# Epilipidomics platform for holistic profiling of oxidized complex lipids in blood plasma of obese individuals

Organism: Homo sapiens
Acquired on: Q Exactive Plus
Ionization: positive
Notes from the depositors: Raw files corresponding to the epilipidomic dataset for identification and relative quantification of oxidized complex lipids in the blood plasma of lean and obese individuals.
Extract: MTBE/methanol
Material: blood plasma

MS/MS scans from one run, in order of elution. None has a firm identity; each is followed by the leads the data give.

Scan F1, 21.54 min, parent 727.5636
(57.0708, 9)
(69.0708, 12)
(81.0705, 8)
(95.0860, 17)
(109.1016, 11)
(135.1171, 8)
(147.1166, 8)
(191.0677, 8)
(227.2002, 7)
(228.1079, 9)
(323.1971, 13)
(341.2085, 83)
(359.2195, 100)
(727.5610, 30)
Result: Ion formula probably C47H76NaO4+.

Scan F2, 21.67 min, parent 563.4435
(55.0554, 47) C4H7+
(57.0708, 66) C4H9+
(69.0708, 60) C5H9+
(80.9136, 46)
(95.0864, 83) C7H11+
(209.1177, 100) C12H17O3+
(299.9336, 50)
(397.2615, 45)
(438.3201, 47)
Result: C36H60NaO3+; most likely C36H60O3 as [M+Na]+. No structure assigned. Likely class: Steroids and steroid derivatives. This scan alone may not settle the call. Estimated probability 0.74.
Possible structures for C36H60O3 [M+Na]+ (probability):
0.12 CC(=O)CCCCCCC(=O)OC1CCC2(C)C(=CCC3C2CCC2(C)C(C(C)CCCC(C)C)CCC32)C1
0.11 CC(C)CCCC(C)C1CCC2C3CC=C4CC(OC(=O)CCCCCCCC=O)CCC4(C)C3CCC12C
0.77 not listed

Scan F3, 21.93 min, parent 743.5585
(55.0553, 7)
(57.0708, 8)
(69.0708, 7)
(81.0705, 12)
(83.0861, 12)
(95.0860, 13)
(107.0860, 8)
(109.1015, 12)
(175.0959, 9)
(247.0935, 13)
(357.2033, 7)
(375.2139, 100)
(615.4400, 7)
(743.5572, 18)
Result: Fragments with one fitting formula: 109.1015 C8H13+, 107.0860 C8H11+, 95.0860 C7H11+, 83.0861 C6H11+, 81.0705 C6H9+.

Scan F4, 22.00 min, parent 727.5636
(57.0708, 7) C4H9+
(81.0705, 12) C6H9+
(93.0706, 8) C7H9+
(95.0859, 19) C7H11+
(109.1016, 10) C8H13+
(121.1012, 7) C9H13+
(161.1327, 9) C12H17+
(189.0877, 7)
(191.0679, 28) C9H12NaO3+
(227.8918, 8)
(323.1990, 17) C20H28NaO2+
(341.2085, 100)
(359.2198, 63) C20H32NaO4+
(727.5661, 28) precursor
Result: Ion formula probably C47H76NaO4+. Estimated probability 0.56.

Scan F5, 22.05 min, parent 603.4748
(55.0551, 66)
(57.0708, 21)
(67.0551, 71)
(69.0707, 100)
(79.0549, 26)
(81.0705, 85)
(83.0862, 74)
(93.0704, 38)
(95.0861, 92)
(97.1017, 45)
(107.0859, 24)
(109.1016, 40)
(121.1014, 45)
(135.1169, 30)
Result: Fragments with one fitting formula: 121.1014 C9H13+, 109.1016 C8H13+, 107.0859 C8H11+, 97.1017 C7H13+, 95.0861 C7H11+, 93.0704 C7H9+, 83.0862 C6H11+, 81.0705 C6H9+, 79.0549 C6H7+.

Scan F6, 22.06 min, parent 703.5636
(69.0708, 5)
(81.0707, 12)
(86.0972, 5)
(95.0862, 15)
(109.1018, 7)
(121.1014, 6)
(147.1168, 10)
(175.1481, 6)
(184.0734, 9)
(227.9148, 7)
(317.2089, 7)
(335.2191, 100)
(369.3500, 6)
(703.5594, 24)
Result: Ion formula probably C45H76NaO4+.

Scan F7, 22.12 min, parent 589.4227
(55.0553, 97) C4H7+
(63.0757, 73)
(69.0709, 100) C5H9+
(73.0293, 86) C3H5O2+
(81.0706, 99) C6H9+
(103.1402, 76)
(291.1945, 77)
(457.3875, 97)
Result: A weak lead: PA 29:0, C32H63O8P, [M+H-H2O]+. This scan alone may not settle the call. Estimated probability 0.68.

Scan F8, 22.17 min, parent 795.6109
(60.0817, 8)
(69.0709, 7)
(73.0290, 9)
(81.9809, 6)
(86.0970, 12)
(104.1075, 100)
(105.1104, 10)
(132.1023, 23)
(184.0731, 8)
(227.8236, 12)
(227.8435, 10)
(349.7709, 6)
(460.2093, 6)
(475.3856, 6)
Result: Fragments with one fitting formula: 132.1023 C6H14NO2+, 104.1075 C5H14NO+, 86.0970 C5H12N+, 73.0290 C3H5O2+. Possible markers: 104.1075 (choline).

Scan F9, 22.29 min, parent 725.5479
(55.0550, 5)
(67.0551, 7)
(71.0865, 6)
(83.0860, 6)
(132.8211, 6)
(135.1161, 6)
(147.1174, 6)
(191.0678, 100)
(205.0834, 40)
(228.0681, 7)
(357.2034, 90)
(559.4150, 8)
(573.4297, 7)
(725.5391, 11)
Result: Fragments with one fitting formula: 147.1174 C11H15+, 83.0860 C6H11+.

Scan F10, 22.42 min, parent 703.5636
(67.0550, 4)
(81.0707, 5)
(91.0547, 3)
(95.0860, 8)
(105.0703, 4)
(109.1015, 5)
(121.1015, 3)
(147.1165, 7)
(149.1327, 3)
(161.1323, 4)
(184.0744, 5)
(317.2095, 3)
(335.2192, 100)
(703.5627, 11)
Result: Ion formula probably C45H76NaO4+.

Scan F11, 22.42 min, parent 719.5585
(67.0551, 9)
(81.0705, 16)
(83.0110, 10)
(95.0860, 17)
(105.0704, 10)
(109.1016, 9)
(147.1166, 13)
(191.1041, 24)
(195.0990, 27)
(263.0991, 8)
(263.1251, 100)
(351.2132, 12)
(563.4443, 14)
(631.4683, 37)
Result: Ion formula probably C45H76NaO5+.

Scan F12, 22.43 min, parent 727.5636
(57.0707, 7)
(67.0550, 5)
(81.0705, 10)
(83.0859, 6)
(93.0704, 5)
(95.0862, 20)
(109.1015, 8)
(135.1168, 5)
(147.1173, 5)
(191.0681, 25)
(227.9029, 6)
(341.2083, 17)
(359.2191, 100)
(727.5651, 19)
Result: Ion formula probably C47H76NaO4+.

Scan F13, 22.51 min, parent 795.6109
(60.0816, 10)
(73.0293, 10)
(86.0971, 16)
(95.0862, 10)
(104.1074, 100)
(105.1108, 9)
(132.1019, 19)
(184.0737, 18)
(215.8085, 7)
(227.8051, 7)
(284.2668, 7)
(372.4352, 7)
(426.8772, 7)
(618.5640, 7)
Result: Fragments with one fitting formula: 104.1074 C5H14NO+, 95.0862 C7H11+, 86.0971 C5H12N+. Possible markers: 104.1074 (choline).

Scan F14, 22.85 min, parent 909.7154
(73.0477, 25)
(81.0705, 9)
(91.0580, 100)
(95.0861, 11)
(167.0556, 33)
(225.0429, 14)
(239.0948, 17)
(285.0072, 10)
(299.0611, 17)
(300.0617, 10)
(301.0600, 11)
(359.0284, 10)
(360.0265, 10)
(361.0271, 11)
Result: Ion formula probably C55H98NaO8+. The call may need more than this one scan. Some main peaks are unassigned, so the spectrum may be mixed.

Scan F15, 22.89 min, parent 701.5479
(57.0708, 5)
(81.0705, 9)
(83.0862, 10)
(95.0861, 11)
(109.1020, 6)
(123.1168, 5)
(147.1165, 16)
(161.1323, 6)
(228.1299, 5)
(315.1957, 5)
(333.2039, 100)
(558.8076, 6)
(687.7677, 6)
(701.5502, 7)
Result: Ion formula probably C45H74NaO4+.

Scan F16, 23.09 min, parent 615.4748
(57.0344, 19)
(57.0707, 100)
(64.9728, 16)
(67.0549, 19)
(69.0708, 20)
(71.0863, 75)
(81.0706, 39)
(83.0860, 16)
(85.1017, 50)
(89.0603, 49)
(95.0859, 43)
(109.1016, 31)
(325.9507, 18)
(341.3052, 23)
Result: Fragments with one fitting formula: 109.1016 C8H13+, 95.0859 C7H11+, 89.0603 C4H9O2+, 85.1017 C6H13+, 83.0860 C6H11+, 81.0706 C6H9+, 67.0549 C5H7+. Possible markers: 89.0603 (polyethylene glycol unit).

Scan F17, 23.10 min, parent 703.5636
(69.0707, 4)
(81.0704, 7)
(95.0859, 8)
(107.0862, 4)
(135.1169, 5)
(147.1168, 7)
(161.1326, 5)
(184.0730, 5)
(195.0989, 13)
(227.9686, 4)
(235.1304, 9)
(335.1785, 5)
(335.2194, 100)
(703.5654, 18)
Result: Ion formula probably C45H76NaO4+.

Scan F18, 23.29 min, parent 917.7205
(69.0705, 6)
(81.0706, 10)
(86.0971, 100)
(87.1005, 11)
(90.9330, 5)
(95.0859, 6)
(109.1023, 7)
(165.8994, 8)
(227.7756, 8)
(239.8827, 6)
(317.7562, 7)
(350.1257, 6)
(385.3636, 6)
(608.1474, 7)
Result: Fragments with one fitting formula: 95.0859 C7H11+, 86.0971 C5H12N+, 81.0706 C6H9+, 69.0705 C5H9+. Possible markers: 86.0971 (leucine or isoleucine immonium).

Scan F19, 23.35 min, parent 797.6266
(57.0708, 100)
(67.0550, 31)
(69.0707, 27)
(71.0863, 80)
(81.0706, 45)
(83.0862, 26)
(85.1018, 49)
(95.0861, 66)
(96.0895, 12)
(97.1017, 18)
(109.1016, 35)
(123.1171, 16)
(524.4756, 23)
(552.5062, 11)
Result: Fragments with one fitting formula: 123.1171 C9H15+, 109.1016 C8H13+, 97.1017 C7H13+, 95.0861 C7H11+, 85.1018 C6H13+, 83.0862 C6H11+, 81.0706 C6H9+.

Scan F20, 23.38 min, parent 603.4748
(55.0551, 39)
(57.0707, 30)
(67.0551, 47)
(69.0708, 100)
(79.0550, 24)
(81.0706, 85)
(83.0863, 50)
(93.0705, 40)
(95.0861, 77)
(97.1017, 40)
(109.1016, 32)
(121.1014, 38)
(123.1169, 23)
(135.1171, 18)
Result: Fragments with one fitting formula: 135.1171 C10H15+, 123.1169 C9H15+, 121.1014 C9H13+, 109.1016 C8H13+, 97.1017 C7H13+, 95.0861 C7H11+, 93.0705 C7H9+, 83.0863 C6H11+, 81.0706 C6H9+.

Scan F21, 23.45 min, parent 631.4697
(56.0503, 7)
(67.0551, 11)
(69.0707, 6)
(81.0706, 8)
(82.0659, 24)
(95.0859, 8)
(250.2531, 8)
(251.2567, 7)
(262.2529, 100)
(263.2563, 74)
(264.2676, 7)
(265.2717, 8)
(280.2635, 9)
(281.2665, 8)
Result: Fragments with one fitting formula: 95.0859 C7H11+, 82.0659 C5H8N+, 81.0706 C6H9+.

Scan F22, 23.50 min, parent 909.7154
(67.0550, 32) C5H7+
(69.0706, 21) C5H9+
(81.0706, 35) C6H9+
(83.0862, 24) C6H11+
(93.0702, 21) C7H9+
(95.0860, 33) C7H11+
(97.1017, 13) C7H13+
(107.0860, 12) C8H11+
(247.1312, 34) C13H20NaO3+
(335.2201, 18) C18H32NaO4+
(539.3745, 13) C32H52NaO5+
(575.5063, 14) C37H67O4+
(821.6259, 100)
(909.7147, 12) precursor
Result: Ion formula probably C55H98NaO8+. Estimated probability 0.80.

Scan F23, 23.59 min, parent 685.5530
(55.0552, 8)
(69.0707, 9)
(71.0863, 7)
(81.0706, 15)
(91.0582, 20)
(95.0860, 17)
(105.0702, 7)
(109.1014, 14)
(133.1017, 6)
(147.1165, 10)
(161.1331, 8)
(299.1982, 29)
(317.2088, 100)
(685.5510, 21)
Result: Ion formula probably C45H74NaO3+.

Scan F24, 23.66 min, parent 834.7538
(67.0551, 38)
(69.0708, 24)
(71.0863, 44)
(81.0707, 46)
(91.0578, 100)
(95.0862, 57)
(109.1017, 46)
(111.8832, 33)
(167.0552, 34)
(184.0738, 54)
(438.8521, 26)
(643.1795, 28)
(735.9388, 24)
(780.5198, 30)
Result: Fragments with one fitting formula: 109.1017 C8H13+, 95.0862 C7H11+.

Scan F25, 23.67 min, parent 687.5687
(69.0707, 19) C5H9+
(81.0705, 36) C6H9+
(93.0705, 18) C7H9+
(95.0861, 44) C7H11+
(109.1016, 33) C8H13+
(119.0857, 18) C9H11+
(121.1013, 17) C9H13+
(135.1170, 21) C10H15+
(147.1169, 37) C11H15+
(149.1325, 16) C11H17+
(161.1325, 28) C12H17+
(301.2137, 100)
(319.2242, 83)
(687.5677, 54) precursor
Result: Ion formula probably C45H76NaO3+. Estimated probability 0.57.

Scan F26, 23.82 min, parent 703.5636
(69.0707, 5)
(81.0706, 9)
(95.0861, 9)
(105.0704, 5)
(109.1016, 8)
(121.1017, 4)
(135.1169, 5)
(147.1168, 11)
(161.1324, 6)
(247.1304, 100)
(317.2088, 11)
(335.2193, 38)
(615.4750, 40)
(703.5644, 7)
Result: Ion formula probably C45H76NaO4+.

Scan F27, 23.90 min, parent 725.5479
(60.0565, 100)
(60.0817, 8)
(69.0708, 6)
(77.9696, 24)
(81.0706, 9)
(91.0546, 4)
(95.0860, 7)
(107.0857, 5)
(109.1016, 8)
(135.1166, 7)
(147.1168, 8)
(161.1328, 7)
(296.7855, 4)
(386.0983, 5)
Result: Fragments with one fitting formula: 161.1328 C12H17+, 109.1016 C8H13+, 95.0860 C7H11+, 81.0706 C6H9+.

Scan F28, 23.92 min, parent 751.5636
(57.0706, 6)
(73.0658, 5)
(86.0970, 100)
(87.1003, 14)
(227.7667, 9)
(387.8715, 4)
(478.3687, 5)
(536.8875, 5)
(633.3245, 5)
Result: Fragments with one fitting formula: 86.0970 C5H12N+, 57.0706 C4H9+. Possible markers: 86.0970 (leucine or isoleucine immonium).

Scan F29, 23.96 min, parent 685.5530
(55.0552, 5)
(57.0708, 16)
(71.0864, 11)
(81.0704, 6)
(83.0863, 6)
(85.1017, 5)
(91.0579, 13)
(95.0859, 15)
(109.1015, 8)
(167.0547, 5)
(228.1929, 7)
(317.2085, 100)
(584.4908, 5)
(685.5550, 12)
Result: Ion formula probably C45H74NaO3+.
